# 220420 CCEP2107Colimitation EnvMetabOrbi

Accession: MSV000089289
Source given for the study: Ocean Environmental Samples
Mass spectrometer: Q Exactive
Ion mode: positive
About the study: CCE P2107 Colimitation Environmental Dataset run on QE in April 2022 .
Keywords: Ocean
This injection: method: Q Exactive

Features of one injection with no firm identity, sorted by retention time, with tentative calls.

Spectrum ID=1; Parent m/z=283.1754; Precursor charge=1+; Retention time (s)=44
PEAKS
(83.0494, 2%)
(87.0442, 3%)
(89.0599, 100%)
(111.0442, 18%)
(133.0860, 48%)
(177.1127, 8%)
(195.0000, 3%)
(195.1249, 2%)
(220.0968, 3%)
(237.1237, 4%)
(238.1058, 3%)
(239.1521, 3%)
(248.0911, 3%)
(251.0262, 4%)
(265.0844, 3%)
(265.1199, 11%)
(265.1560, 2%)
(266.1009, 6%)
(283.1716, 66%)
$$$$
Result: Ranked ion formulas (unconfirmed): C12H27O7+ 0.63. If right, neutral C12H26O7, [M+H]+. Assuming C12H27O7+: fragments: 177.1127 C8H17O4+, 133.0860 C6H13O3+, 111.0442 C6H7O2+, 89.0599 C4H9O2+. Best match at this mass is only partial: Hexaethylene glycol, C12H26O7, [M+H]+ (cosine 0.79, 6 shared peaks).

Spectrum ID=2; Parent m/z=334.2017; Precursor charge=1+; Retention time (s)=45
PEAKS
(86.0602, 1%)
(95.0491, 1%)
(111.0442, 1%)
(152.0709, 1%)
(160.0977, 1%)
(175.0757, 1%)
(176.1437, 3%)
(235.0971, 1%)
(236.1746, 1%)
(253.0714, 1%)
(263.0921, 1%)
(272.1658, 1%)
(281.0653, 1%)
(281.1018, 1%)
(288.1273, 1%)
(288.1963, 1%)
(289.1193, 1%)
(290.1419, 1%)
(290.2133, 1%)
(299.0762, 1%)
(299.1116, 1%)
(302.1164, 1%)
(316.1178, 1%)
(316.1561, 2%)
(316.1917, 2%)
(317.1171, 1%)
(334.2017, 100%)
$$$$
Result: Best ion formula, uncertain: C19H28NO4+.

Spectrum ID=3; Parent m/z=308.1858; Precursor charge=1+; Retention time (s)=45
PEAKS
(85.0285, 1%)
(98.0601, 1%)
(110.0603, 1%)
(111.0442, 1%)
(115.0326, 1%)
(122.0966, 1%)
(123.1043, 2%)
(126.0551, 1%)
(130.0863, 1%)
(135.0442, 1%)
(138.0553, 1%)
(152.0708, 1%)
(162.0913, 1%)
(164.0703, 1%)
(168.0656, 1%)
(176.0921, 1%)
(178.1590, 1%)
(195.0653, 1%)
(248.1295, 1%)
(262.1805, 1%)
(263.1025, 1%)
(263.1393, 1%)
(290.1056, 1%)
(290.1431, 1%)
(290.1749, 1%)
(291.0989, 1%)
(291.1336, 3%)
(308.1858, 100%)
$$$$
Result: Best ion formula, uncertain: C17H26NO4+. Estimated probability 0.57.
Fragment ions: 308.1858 C17H26NO4+ precursor | 290.1749 C17H24NO3+ loss of H2O | 262.1805 C16H24NO2+ loss of CH2O2 | 195.0653 C10H11O4+ | 178.1590 C12H20N+ | 176.0921 C7H14NO4+ | 168.0656 C8H10NO3+ | 164.0703 C9H10NO2+ | 162.0913 C10H12NO+ | 152.0708 C8H10NO2+ | 138.0553 C7H8NO2+ | 135.0442 C8H7O2+ | 130.0863 C6H12NO2+ | 126.0551 C6H8NO2+ | 122.0966 C8H12N+ | 111.0442 C6H7O2+ | 110.0603 C6H8NO+ | 98.0601 C5H8NO+ | 85.0285 C4H5O2+

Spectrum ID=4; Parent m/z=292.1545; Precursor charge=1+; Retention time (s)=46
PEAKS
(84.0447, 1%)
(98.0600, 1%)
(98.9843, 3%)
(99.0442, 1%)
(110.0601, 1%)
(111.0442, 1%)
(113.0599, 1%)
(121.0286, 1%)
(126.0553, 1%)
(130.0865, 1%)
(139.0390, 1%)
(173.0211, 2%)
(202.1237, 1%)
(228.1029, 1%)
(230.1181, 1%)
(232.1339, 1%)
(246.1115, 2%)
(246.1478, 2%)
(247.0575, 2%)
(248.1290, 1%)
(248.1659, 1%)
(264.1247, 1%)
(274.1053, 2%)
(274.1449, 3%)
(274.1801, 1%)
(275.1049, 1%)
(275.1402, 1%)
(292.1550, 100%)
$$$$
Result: C16H22NO4+; most likely C16H21NO4 as [M+H]+. No structure assigned. Estimated probability 0.78.
Candidates for C16H21NO4 [M+H]+, with the chance of each: 4-cyano-4-(3,4-dimethoxyphenyl)-5-methylhexanoic acid, COc1ccc(C(C#N)(CCC(=O)O)C(C)C)cc1OC 13% | something else 87%
Fragment ions: 292.1550 C16H22NO4+ precursor | 274.1449 C16H20NO3+ loss of H2O | 248.1290 C14H18NO3+ loss of C2H4O | 232.1339 C14H18NO2+ loss of C2H4O2 | 230.1181 C14H16NO2+ loss of C2H6O2 | 228.1029 C14H14NO2+ loss of C2H8O2 | 202.1237 C13H16NO+ loss of C3H6O3 | 139.0390 C7H7O3+ | 130.0865 C6H12NO2+ | 126.0553 C6H8NO2+ | 121.0286 C7H5O2+ | 113.0599 C6H9O2+ | 111.0442 C6H7O2+ | 110.0601 C6H8NO+ | 99.0442 C5H7O2+ | 98.0600 C5H8NO+ | 84.0447 C4H6NO+

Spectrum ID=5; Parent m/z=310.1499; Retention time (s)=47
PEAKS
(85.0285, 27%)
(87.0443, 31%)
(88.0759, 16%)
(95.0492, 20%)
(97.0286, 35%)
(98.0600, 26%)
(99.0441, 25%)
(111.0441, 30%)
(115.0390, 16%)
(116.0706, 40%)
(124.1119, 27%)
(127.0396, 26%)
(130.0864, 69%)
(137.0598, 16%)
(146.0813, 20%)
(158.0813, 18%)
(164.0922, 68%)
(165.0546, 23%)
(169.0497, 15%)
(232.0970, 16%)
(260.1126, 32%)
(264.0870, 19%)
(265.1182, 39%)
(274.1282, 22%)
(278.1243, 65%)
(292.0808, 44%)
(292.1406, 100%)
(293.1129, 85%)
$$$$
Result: Best ion formula, uncertain: C12H24NO8+. Estimated probability 0.90.
Fragment ions: 278.1243 C11H20NO7+ loss of CH4O | 274.1282 C12H20NO6+ loss of 2 H2O | 260.1126 C11H18NO6+ loss of CH6O2 | 169.0497 C8H9O4+ | 165.0546 C9H9O3+ | 164.0922 C6H14NO4+ | 158.0813 C7H12NO3+ | 146.0813 C6H12NO3+ | 137.0598 C8H9O2+ | 130.0864 C6H12NO2+ | 127.0396 C6H7O3+ | 124.1119 C8H14N+ | 116.0706 C5H10NO2+ | 115.0390 C5H7O3+ | 111.0441 C6H7O2+ | 99.0441 C5H7O2+ | 98.0600 C5H8NO+ | 97.0286 C5H5O2+ | 95.0492 C6H7O+ | 88.0759 C4H10NO+ | 87.0443 C4H7O2+ | 85.0285 C4H5O2+

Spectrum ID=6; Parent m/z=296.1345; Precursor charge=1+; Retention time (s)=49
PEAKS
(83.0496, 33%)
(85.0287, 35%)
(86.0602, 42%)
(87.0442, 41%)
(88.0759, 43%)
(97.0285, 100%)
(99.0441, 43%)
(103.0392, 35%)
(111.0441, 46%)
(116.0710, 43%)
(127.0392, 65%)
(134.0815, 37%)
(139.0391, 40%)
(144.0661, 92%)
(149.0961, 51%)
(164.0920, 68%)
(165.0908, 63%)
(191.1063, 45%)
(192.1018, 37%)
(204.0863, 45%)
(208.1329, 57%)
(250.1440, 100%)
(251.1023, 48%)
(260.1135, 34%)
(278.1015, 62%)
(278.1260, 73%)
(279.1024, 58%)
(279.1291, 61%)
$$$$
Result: Best ion formula, uncertain: C11H22NO8+. This scan alone may not settle the call. Estimated probability 0.84.
Fragment ions: 260.1135 C11H18NO6+ loss of 2 H2O | 204.0863 C8H14NO5+ loss of C3H8O3 | 165.0908 C10H13O2+ | 164.0920 C6H14NO4+ | 149.0961 C10H13O+ | 139.0391 C7H7O3+ | 127.0392 C6H7O3+ | 111.0441 C6H7O2+ | 103.0392 C4H7O3+ | 99.0441 C5H7O2+ | 97.0285 C5H5O2+ | 87.0442 C4H7O2+ | 85.0287 C4H5O2+ | 83.0496 C5H7O+

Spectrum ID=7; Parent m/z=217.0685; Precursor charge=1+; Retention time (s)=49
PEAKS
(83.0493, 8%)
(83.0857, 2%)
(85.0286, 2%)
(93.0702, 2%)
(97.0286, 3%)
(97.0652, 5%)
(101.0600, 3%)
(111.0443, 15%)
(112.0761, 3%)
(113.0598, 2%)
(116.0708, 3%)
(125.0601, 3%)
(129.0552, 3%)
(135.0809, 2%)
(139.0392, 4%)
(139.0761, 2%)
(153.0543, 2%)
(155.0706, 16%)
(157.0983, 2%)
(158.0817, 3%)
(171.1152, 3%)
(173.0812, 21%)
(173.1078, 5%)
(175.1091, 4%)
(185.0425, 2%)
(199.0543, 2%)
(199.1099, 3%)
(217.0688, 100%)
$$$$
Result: Best ion formula, uncertain: C7H14NaO6+.

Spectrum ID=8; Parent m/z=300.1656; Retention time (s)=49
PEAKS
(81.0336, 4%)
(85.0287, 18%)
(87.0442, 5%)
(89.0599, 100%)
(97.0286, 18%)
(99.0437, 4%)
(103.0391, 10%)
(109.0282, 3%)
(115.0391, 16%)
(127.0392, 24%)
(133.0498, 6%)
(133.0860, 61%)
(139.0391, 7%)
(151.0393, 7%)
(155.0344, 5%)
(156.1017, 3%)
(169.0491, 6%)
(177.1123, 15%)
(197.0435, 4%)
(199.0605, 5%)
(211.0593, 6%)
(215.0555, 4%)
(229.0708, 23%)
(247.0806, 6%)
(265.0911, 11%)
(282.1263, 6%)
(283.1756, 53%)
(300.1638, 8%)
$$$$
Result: By mass alone: 133.0860 C6H13O3+, 97.0286 C5H5O2+, 89.0599 C4H9O2+, 85.0287 C4H5O2+. Commonly read as 133.0860 (polyethylene glycol unit), 89.0599 (polyethylene glycol unit), though other structures fit. No confident formula. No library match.
